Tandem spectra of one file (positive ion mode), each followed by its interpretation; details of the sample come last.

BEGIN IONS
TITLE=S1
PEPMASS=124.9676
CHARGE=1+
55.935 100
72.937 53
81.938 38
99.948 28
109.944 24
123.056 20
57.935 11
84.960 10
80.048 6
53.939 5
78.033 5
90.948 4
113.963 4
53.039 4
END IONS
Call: Reads as inorganic or metal-containing ion. Estimated probability 0.80. Eluted at 920 s.

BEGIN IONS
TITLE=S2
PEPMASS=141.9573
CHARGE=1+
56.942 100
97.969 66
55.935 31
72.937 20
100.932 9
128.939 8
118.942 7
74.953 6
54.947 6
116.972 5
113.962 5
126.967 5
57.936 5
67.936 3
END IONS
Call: Reads as inorganic or metal-containing ion. Estimated probability 0.80. Eluted at 901 s.

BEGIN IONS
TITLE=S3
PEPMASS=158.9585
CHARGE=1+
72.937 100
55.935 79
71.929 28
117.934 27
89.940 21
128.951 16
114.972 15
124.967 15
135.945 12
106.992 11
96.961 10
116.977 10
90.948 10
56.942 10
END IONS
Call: Reads as inorganic or metal-containing ion. Estimated probability 0.80. Eluted at 925 s.

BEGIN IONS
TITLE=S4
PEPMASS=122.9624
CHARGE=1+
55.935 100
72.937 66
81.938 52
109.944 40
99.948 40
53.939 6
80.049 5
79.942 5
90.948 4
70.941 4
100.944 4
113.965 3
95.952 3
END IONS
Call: Reads as inorganic or metal-containing ion. Estimated probability 0.80. Eluted at 909 s.

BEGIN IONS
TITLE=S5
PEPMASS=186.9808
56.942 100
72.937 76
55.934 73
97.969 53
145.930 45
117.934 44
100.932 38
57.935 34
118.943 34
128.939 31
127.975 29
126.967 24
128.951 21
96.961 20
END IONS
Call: Reads as inorganic or metal-containing ion. Estimated probability 0.80. Eluted at 997 s.

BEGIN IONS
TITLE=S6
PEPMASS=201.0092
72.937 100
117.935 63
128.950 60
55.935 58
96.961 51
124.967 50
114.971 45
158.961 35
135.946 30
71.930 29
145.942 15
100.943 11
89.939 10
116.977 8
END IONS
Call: Reads as inorganic or metal-containing ion. Estimated probability 0.80. Eluted at 973 s.

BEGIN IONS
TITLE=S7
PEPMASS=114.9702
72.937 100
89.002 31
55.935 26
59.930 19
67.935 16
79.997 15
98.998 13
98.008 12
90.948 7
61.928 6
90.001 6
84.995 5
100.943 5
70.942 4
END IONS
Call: Reads as inorganic or metal-containing ion. Estimated probability 0.80. Eluted at 917 s.

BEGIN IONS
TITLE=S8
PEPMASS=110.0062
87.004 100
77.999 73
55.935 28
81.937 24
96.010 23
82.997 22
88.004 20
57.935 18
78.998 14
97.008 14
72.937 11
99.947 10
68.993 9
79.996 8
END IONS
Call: Reads as inorganic or metal-containing ion. This scan alone may not settle the call. Estimated probability 0.78. Eluted at 966 s.

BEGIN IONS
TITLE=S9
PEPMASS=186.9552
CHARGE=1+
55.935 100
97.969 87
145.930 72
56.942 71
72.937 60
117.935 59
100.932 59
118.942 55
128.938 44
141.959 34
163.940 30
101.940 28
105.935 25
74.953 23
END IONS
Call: Reads as inorganic or metal-containing ion. Estimated probability 0.80. Eluted at 922 s.

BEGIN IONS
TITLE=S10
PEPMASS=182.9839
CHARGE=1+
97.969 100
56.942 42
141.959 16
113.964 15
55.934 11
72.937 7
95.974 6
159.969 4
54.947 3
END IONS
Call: Reads as inorganic or metal-containing ion. Estimated probability 0.80. Eluted at 902 s.

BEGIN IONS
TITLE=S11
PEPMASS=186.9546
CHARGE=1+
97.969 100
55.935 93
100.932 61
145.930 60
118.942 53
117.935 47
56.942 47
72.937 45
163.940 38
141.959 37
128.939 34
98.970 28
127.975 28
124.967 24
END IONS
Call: Reads as inorganic or metal-containing ion. Estimated probability 0.80. Eluted at 908 s.

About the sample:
Organism or sample type: Mus musculus
Mass spectrometer: impact II
This injection: material: kidney; method: reversed-phase C18, positive mode, Impact II QTOF
Data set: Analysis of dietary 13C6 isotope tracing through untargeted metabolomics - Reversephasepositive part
